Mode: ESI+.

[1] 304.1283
81.0667(4), 95.0588(5), 110.0715(7) <C5H8N3+>, 111.0750(5), 113.0923(4), 117.0714(6), 123.0550(100) <C6H7N2O+>, 124.0343(5), 134.0556(4) <C3H8N3O3+>, 136.0737(5), 156.0741(4), 159.0716(5), 159.1156(4) <C12H15+>, 178.0337(5), 215.1016(4) <C9H15N2O4+ loss of C6H3N>, 225.1329(7), 228.1149(5), 228.1416(5), 261.0506(6), 274.1624(5), 286.1227(7), 304.1284(68) <C15H18N3O4+ precursor>
Result: Ion formula probably C15H18N3O4+. This scan alone may not settle the call. (p = 0.78). It comes off at 2.2 min.

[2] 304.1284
81.0448(19) <C4H5N2+>, 93.0445(7) <C5H5N2+>, 102.0554(6) <C4H8NO2+>, 121.0367(7), 123.0551(100) <C6H7N2O+>, 127.0390(7) <C6H7O3+>, 132.0647(6) <C5H10NO3+>, 132.1040(7), 137.1298(5), 138.0694(7), 148.0465(5), 162.0151(7), 198.9226(7), 200.9254(7), 229.0435(6), 260.8967(5), 262.0673(5), 264.1529(6), 281.0805(5), 287.1303(6), 302.1679(8), 304.1271(87) <C15H18N3O4+ precursor>
Result: Ion formula probably C15H18N3O4+. (p = 0.59). It comes off at 2.2 min.

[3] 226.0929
75.0434(4), 84.0772(3), 86.0604(3), 95.0866(4), 108.0433(4) <C6H6NO+>, 110.0314(3), 110.0697(3), 127.9619(3), 135.0289(12) <C5H3N4O+ loss of C3H9NO2>, 136.0135(3), 152.0565(100) <C5H6N5O+ loss of C3H6O2>, 153.0562(8), 156.0775(4), 158.0422(4), 186.9580(3), 197.0865(3), 201.0802(4), 206.9897(3), 207.0548(4), 208.0575(3), 209.1337(3), 212.9425(4)
Result: Likely formula C8H11N5O3 ([M+H]+, ion C8H12N5O3+). Class: Imidazopyrimidines. This scan alone may not settle the call. (p = 0.71). It comes off at 0.8 min.
Chance of each structure for C8H11N5O3 [M+H]+: 16% Acyclovir, Nc1nc(O)c2ncn(COCCO)c2n1 | 84% none of these

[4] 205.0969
84.9595(2), 115.0548(4), 118.0646(15) <C8H8N+ (*c1c[nH]c2ccccc12)>, 132.0779(8), 139.1113(2), 143.0716(9), 144.0802(19) <C10H10N+ loss of CH3NO2>, 146.0592(33) <C9H8NO+ loss of C2H5NO>, 147.0633(12), 159.0923(10) <C10H11N2+ tryptophan immonium>, 160.0755(7) <C10H10NO+ loss of CH3NO>, 163.0015(2), 170.0561(2), 181.0845(4), 187.2257(3), 188.0450(8), 188.0705(100) <C11H10NO2+ loss of NH3>, 189.0729(11), 193.0146(3), 205.0975(13) <C11H13N2O2+ precursor>
Result: Likely Tryptophan, NC(Cc1c[nH]c2ccccc12)C(=O)O (C11H12N2O2, [M+H]+). Class: Indoles and derivatives. (p = 0.83). It comes off at 2.3 min.
Chance of each structure for C11H12N2O2 [M+H]+: 83% Tryptophan, NC(Cc1c[nH]c2ccccc12)C(=O)O | 17% none of these

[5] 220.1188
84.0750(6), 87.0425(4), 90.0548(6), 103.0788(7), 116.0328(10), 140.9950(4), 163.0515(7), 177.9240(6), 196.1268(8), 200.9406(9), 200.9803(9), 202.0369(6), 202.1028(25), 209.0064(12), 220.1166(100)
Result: Ion formula probably C9H18NO5+. It comes off at 2.0 min.

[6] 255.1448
87.0431(2), 98.0553(3), 125.0733(2), 133.0858(5), 154.0740(3), 167.1101(5), 167.9173(3), 168.1208(2), 195.1135(46) <C10H15N2O2+ loss of CH4N2O>, 196.1191(9), 197.1270(3), 211.1233(1), 222.0436(2), 229.0436(2), 233.0041(2), 236.0420(2), 237.1149(2), 237.2355(2), 238.1182(100) <C11H16N3O3+ loss of NH3>, 239.1239(17), 240.1264(2), 255.1477(10) <C11H19N4O3+ precursor>
Result: Likely formula C11H18N4O3 ([M+H]+, ion C11H19N4O3+). (p = 0.76). It comes off at 2.0 min.
Chance of each structure for C11H18N4O3 [M+H]+: 22% NC(=O)NCCCC1NC(=O)C2CCCN2C1=O (in silico) | 78% none of these

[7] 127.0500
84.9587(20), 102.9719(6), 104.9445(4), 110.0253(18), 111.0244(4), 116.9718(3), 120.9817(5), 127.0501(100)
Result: Ion formula probably C5H7N2O2+. This scan alone may not settle the call. It comes off at 0.7 min.

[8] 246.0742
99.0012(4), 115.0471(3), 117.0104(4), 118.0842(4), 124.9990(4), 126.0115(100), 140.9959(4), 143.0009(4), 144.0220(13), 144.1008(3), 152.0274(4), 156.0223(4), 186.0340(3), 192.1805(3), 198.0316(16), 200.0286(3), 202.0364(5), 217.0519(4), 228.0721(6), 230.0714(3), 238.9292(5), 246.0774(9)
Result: Probably not a sample metabolite as such: iron adduct ion, FeC10H22OS+. (p = 0.53). It comes off at 1.1 min.

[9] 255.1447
98.0598(2), 125.0690(6), 135.8646(2), 145.0478(2), 145.1358(1), 155.0109(2), 158.1549(3), 167.1180(13) <C9H15N2O+ loss of C2H4N2O2>, 168.1191(3), 169.1290(3), 177.1171(1), 195.1129(49) <C10H15N2O2+ loss of CH4N2O>, 195.2258(2), 196.1178(1), 197.1270(4), 213.9241(2), 236.9434(2), 237.1322(2), 238.1192(100) <C11H16N3O3+ loss of NH3>, 239.1192(13), 239.1511(3), 255.1487(9)
Result: Likely formula C11H18N4O3 ([M+H]+, ion C11H19N4O3+). (p = 0.76). It comes off at 2.0 min.
Chance of each structure for C11H18N4O3 [M+H]+: 22% NC(=O)NCCCC1NC(=O)C2CCCN2C1=O (in silico) | 78% none of these

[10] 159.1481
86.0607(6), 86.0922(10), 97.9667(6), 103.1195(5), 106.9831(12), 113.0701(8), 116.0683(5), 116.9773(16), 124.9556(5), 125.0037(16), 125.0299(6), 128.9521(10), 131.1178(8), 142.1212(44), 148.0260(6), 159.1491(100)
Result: Ion formula probably C8H19N2O+. This scan alone may not settle the call. It comes off at 0.7 min.

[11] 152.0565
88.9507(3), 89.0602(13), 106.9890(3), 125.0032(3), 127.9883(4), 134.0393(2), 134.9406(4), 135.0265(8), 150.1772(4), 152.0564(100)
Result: Ion formula probably C5H6N5O+. It comes off at 0.9 min.

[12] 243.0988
84.0430(3), 86.0609(15) <C4H8NO+>, 114.0575(2), 120.0221(2), 125.8506(2), 126.0111(16), 135.1129(2), 141.0669(2), 163.1014(2), 166.1054(2), 174.1173(3), 175.0235(2), 193.0027(2), 197.0181(2), 197.0933(23), 198.0339(4), 198.1073(2), 225.0871(100) <C10H13N2O4+ loss of H2O>, 226.0912(12), 227.0616(2), 239.9368(2), 243.0967(20) <C10H15N2O5+ precursor>
Result: Ion formula probably C10H15N2O5+. This scan alone may not settle the call. (p = 0.67). It comes off at 0.9 min.
Chance of each structure for C10H14N2O5 [M+H]+: 30% Thymidine, Cc1cn(C2CC(O)C(CO)O2)c(=O)[nH]c1=O | 70% none of these

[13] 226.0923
110.0705(4), 124.0584(4), 128.9509(6), 130.1419(7), 135.0288(13), 138.9926(3), 152.0564(100) <C5H6N5O+ (*n1cnc2c(O)nc(N)nc21)>, 153.0565(10), 166.0578(4), 174.9804(3), 181.1274(5), 182.9876(6), 184.9705(5), 197.0916(7), 204.1112(4), 204.9685(3), 207.0939(3), 208.1114(3), 209.1251(3), 214.9303(3), 217.9619(4)
Result: Likely Acyclovir, Nc1nc(O)c2ncn(COCCO)c2n1 (C8H11N5O3, [M+H]+). Class: Imidazopyrimidines. This scan alone may not settle the call. (p = 0.83). It comes off at 0.7 min.
Chance of each structure for C8H11N5O3 [M+H]+: 83% Acyclovir, Nc1nc(O)c2ncn(COCCO)c2n1 | 17% none of these

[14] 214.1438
89.0583(3), 96.0375(4), 114.0545(100) <C5H8NO2+>, 115.0570(3), 116.0692(3), 119.9873(2), 134.0967(3), 136.0939(3), 139.1110(2), 157.0329(7), 168.1389(9) <C10H18NO+ loss of CH2O2>, 178.0883(2), 195.1039(3), 196.1126(2), 200.0773(4), 203.0482(4), 214.1432(91) <C11H20NO3+ precursor>
Result: Ion formula probably C11H20NO3+. This scan alone may not settle the call. (p = 0.77). It comes off at 2.1 min.

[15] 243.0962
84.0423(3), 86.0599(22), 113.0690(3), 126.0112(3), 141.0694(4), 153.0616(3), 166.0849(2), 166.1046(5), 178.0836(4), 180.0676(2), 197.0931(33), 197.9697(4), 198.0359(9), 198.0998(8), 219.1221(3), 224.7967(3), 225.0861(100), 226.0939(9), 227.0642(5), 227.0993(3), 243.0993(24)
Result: Neutral losses: H2O to 225.0861. Fragments with one fitting formula: 86.0599 C4H8NO+. No confident formula. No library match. It comes off at 0.8 min.

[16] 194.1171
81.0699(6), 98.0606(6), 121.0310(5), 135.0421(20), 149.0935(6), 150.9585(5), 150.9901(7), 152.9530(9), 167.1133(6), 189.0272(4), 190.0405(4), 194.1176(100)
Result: Ion formula probably C11H16NO2+. It comes off at 2.1 min.

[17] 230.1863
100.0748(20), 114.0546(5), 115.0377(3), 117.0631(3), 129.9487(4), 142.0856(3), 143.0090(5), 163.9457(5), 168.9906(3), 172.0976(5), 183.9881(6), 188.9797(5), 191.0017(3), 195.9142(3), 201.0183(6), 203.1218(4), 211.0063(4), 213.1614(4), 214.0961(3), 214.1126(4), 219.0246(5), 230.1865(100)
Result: Ion formula probably C11H24N3O2+. It comes off at 0.7 min.

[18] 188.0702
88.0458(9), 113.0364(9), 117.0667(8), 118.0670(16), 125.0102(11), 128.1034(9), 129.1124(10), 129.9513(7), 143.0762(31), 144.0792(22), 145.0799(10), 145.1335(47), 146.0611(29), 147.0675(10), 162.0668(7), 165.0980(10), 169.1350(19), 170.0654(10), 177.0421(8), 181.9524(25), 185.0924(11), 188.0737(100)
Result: Neutral losses: CO2 to 144.0792. No confident formula. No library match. It comes off at 2.3 min.

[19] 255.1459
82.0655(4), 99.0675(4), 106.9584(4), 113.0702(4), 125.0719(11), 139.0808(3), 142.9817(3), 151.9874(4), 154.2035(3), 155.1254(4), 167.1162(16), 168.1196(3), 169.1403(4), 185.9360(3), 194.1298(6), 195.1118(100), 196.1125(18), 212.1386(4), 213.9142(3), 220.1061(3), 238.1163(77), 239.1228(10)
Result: Ion formula probably C11H19N4O3+. This scan alone may not settle the call. It comes off at 2.0 min.

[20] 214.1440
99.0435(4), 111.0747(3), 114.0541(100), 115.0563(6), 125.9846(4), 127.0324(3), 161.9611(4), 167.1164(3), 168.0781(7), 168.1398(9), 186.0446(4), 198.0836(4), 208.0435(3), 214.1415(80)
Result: Tentative formulas, best first: C11H20NO3+ (score 0.79, explains 42%). The first would be C11H19NO3 as [M+H]+. If C11H20NO3+: fragments: 114.0541 C5H8NO2+, 99.0435 C5H7O2+. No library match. It comes off at 2.1 min.

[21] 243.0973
84.0429(3), 86.0597(22) <C4H8NO+>, 88.0375(2), 126.0170(3), 141.0656(6) <C6H9N2O2+>, 143.9996(2), 144.0229(7), 166.0963(2), 177.1179(2), 181.0422(2), 186.0030(2), 190.0360(2), 194.1991(2), 195.0361(7), 197.0904(13), 199.1659(3), 212.1027(2), 225.0870(100) <C10H13N2O4+ loss of H2O>, 225.1263(2), 226.0884(14), 233.0352(2), 243.0972(32) <C10H15N2O5+ precursor>
Result: Tentatively Thymidine, Cc1cn(C2CC(O)C(CO)O2)c(=O)[nH]c1=O (C10H14N2O5, [M+H]+). This scan alone may not settle the call. (p = 0.55). It comes off at 0.8 min.
Chance of each structure for C10H14N2O5 [M+H]+: 55% Thymidine, Cc1cn(C2CC(O)C(CO)O2)c(=O)[nH]c1=O | 45% none of these

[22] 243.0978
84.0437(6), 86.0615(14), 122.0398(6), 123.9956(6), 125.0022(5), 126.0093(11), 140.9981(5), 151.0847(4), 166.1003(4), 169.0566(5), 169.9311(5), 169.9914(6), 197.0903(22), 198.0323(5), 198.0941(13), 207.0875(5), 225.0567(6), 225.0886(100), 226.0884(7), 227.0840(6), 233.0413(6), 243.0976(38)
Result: Ion formula C10H15N2O5+; adduct and structure open. This scan alone may not settle the call. It comes off at 0.9 min.

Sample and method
Species: Homo sapiens
Acquired on: maXis impact HD
Method: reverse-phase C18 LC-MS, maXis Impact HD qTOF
Material: stool (fecal swab)
Extract: 90% ethanol-water
Dataset: American Gut Phase 1 - Metabolomics
